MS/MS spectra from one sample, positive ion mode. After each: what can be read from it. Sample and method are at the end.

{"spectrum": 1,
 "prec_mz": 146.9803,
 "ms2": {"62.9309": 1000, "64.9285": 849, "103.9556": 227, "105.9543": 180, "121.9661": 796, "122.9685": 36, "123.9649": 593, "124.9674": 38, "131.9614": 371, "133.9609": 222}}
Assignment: Likely inorganic or metal-containing ion. Confidence 0.80. RT 9.0 min.

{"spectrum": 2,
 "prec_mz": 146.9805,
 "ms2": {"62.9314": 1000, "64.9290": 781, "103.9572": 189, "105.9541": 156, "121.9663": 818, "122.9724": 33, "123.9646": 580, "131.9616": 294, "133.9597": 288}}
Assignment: Likely inorganic or metal-containing ion. Confidence 0.80. RT 8.5 min.

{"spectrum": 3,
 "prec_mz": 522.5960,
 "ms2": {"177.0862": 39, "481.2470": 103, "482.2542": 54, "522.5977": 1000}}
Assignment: Composition C36H76N+; not identified further. A better scan would help confirm this. RT 9.2 min.

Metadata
Organism or sample type: Homo sapiens
Acquired on: maXis
Preparation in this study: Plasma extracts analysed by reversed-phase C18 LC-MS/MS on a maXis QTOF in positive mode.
Material: blood plasma
Method: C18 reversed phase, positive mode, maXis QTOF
Project: ONR - Human-Plasma - QTOF
Keywords: human, plasma
MassIVE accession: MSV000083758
